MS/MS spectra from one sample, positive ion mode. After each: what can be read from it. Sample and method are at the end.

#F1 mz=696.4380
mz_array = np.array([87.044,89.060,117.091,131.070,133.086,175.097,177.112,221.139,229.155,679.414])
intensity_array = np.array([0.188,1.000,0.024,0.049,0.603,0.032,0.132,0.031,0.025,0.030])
assignment = ["C4H7O2+","C4H9O2+ from *CCOCCO","","C6H11O3+","","","C8H17O4+ from *CCOCCOCCOCCO","","",""]
Annotation: [M+NH4]+ of C30H62O16, probably HO-PEG15-OH, OCCOCCOCCOCCOCCOCCOCCOCCOCCOCCOCCOCCOCCOCCOCCO. Likely class: Organooxygen compounds. Observed at 274 s.
Candidates for C30H62O16 [M+NH4]+, with the chance of each: HO-PEG15-OH, OCCOCCOCCOCCOCCOCCOCCOCCOCCOCCOCCOCCOCCOCCOCCO 0.89; none of these 0.11

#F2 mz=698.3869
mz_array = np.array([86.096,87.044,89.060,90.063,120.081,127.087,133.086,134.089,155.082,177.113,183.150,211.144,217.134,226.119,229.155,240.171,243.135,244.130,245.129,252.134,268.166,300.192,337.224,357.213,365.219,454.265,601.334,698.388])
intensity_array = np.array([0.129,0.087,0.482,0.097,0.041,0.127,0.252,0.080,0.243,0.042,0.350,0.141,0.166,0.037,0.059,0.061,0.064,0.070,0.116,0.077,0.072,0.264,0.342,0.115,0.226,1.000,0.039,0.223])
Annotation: Tentative formulas, best first: C34H56N3O12+, score 0.24. Fragments with one fitting formula: 155.082 C7H11N2O2+, 127.087 C6H11N2O+, 89.060 C4H9O2+, 87.044 C4H7O2+, 86.096 C5H12N+. Observed at 274 s.

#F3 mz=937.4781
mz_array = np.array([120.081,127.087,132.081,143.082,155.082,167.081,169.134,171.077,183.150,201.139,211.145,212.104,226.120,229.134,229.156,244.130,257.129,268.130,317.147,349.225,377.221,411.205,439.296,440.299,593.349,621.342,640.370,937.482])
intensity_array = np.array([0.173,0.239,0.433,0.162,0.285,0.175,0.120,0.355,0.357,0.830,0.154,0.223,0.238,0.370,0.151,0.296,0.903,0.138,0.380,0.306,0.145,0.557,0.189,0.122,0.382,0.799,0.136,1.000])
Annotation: Fragments with one fitting formula: 171.077 C7H11N2O3+, 169.134 C9H17N2O+, 167.081 C8H11N2O2+, 155.082 C7H11N2O2+, 143.082 C6H11N2O2+, 132.081 C9H10N+, 127.087 C6H11N2O+, 120.081 C8H10N+. Observed at 274 s.

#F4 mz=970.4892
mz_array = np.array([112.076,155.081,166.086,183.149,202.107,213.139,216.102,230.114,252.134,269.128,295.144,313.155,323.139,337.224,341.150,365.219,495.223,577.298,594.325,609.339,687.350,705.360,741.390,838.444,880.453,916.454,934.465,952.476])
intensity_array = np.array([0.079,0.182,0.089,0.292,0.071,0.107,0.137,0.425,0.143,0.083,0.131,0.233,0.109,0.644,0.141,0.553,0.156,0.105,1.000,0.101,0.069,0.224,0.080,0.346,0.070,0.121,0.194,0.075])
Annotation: Precursor loses 2 H2O to 934.465, 3 H2O to 916.454, C5H8O4 to 838.444. Fragments with one fitting formula: 155.081 C7H11N2O2+, 112.076 C6H10NO+. Observed at 274 s.

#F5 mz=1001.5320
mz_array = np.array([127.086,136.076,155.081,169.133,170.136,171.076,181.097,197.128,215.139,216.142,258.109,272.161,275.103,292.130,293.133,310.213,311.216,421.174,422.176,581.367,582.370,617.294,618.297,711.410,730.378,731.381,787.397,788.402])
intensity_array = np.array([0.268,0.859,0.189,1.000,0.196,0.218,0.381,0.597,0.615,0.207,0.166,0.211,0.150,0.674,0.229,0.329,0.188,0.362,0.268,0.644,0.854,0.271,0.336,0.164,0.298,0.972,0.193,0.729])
assignment = ["C6H11N2O+","C8H10NO+","C7H11N2O2+","C9H17N2O+","","C7H11N2O3+","C9H13N2O2+","C10H17N2O2+","C10H19N2O3+","","C10H16N3O5+","C12H22N3O4+","C14H15N2O4+","","","C16H28N3O3+","","","","","","","C26H44N5O12+","","","","",""]
Annotation: Likely formula C47H72N10O14 ([M+H]+, ion C47H73N10O14+). Observed at 275 s.

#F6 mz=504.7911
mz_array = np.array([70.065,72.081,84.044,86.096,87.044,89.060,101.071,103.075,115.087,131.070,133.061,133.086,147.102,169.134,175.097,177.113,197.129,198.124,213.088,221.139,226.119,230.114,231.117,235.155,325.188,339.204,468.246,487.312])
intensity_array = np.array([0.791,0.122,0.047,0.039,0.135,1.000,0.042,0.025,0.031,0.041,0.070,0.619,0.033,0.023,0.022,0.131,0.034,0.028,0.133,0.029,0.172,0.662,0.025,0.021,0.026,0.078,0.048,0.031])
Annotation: Fragments with one fitting formula: 89.060 C4H9O2+, 87.044 C4H7O2+, 72.081 C4H10N+, 70.065 C4H8N+. Observed at 275 s.

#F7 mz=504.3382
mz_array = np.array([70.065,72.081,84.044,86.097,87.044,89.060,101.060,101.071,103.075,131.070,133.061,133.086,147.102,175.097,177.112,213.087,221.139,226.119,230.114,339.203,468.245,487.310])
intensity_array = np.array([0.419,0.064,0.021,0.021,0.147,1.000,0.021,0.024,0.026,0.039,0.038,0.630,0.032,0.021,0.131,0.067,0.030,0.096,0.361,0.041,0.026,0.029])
assignment = ["","","","","C4H7O2+","C4H9O2+","","","","","","","","","C8H17O4+","","","","","","",""]
Annotation: The ion is C22H50NO11+. A better scan would help confirm this. Observed at 275 s.

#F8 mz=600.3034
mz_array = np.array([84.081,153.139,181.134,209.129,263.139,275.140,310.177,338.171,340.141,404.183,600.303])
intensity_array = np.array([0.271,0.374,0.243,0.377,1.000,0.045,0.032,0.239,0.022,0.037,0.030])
assignment = ["C5H10N+","C9H17N2+","C10H17N2O+","C11H17N2O2+","C14H19N2O3+","C15H19N2O3+","","C16H24N3O5+","","","C30H42N5O8+ precursor"]
Annotation: Likely formula C30H41N5O8 ([M+H]+, ion C30H42N5O8+). Observed at 275 s.

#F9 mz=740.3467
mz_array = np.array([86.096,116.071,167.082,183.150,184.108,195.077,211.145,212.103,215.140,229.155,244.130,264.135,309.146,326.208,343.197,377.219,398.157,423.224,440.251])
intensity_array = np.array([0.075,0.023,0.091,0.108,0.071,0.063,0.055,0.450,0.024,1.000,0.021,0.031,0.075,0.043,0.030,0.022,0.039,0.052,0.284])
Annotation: Fragments with one fitting formula: 167.082 C8H11N2O2+, 86.096 C5H12N+. Observed at 275 s.

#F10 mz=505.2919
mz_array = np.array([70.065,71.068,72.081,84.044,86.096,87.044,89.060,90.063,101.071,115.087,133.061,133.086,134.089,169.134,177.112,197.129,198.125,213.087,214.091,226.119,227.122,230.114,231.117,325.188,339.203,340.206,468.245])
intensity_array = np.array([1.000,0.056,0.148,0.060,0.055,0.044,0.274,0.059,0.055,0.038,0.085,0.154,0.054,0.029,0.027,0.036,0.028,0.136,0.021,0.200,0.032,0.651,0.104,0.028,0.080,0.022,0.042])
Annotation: Fragments with one fitting formula: 101.071 C4H9N2O+, 89.060 C4H9O2+, 86.096 C5H12N+, 84.044 C4H6NO+, 72.081 C4H10N+, 70.065 C4H8N+. Observed at 276 s.

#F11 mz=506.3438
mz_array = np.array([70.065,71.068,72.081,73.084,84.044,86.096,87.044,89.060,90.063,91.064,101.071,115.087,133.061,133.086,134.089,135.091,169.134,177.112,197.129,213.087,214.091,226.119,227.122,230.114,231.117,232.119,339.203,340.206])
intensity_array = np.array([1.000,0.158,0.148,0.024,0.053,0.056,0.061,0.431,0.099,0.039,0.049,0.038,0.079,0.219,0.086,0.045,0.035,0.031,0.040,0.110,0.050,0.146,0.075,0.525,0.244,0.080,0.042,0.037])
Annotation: Fragments with one fitting formula: 89.060 C4H9O2+, 87.044 C4H7O2+, 86.096 C5H12N+, 84.044 C4H6NO+, 72.081 C4H10N+, 70.065 C4H8N+. Observed at 276 s.

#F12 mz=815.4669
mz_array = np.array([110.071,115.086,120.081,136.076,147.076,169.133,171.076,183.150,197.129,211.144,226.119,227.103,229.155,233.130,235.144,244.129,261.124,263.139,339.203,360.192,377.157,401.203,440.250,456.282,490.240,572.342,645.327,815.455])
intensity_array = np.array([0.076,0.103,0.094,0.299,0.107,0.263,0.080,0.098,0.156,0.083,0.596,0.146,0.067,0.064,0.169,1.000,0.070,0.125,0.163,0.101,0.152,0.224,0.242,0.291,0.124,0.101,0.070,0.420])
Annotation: Fragments with one fitting formula: 171.076 C7H11N2O3+, 169.133 C9H17N2O+, 147.076 C5H11N2O3+, 136.076 C8H10NO+, 120.081 C8H10N+, 115.086 C5H11N2O+, 110.071 C5H8N3+. Observed at 276 s.

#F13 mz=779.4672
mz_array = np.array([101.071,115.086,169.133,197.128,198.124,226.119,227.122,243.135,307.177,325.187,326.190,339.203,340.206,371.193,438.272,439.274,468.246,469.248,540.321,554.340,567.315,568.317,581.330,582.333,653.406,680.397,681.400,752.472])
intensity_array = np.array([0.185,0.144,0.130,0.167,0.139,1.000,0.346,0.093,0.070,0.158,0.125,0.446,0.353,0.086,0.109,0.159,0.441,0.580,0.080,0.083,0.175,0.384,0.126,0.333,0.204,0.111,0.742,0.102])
assignment = ["C4H9N2O+","C5H11N2O+","C9H17N2O+","C10H17N2O2+","C9H16N3O2+","C10H16N3O3+","","C12H15N6+","C15H23N4O3+","","C24H24N+","C16H27N4O4+","C25H26N+","","C21H36N5O5+","","C21H34N5O7+","","C34H42N3O3+","","","","C27H45N6O8+","C22H46N8O10+•","","C32H54N7O9+","",""]
Annotation: Likely formula C37H62N8O10 ([M+H]+, ion C37H63N8O10+). A better scan would help confirm this. Observed at 277 s.

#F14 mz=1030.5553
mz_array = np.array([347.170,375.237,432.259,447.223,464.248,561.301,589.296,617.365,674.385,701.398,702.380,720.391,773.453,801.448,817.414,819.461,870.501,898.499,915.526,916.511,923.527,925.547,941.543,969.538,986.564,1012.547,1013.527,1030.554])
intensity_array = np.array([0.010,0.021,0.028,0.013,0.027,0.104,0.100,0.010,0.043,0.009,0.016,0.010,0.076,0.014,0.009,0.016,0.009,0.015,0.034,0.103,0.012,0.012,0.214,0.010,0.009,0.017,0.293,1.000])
assignment = ["","","","","","","","","","","","","","","","","","","C42H72N10NaO11+","","","","","","","C46H75N11NaO13+","C46H74N10NaO14+","C46H77N11NaO14+ precursor"]
Annotation: Ion formula probably C46H77N11NaO14+. Observed at 277 s.

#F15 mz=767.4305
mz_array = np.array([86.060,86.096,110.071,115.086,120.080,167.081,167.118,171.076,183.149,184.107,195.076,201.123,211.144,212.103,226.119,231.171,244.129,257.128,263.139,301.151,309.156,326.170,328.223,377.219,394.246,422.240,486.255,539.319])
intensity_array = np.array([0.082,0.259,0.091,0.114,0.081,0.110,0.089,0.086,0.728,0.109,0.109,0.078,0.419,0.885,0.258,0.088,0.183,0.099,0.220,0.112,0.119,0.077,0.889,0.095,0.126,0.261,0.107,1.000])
assignment = ["C4H8NO+","C5H12N+","C5H8N3+","C5H11N2O+","C8H10N+","C8H11N2O2+","C9H15N2O+","C7H11N2O3+","C10H19N2O+","C8H14N3O2+","C9H11N2O3+","C9H17N2O3+","C11H19N2O2+","C9H14N3O3+","C10H16N3O3+","C11H23N2O3+","C10H18N3O4+","C15H17N2O2+","C14H19N2O3+","C12H21N4O5+","C14H21N4O4+","","C16H30N3O4+","","C19H32N5O4+","","",""]
Annotation: Likely formula C35H58N8O11 ([M+H]+, ion C35H59N8O11+). A better scan would help confirm this. Observed at 277 s.

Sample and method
Sample origin: Escherichia coli
Mass spectrometer: Orbitrap ID-X
Preparation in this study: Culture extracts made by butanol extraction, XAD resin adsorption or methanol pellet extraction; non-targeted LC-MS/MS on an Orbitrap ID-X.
Medium: M20
Extract: XAD resin
Method: Orbitrap ID-X LC-MS/MS
Data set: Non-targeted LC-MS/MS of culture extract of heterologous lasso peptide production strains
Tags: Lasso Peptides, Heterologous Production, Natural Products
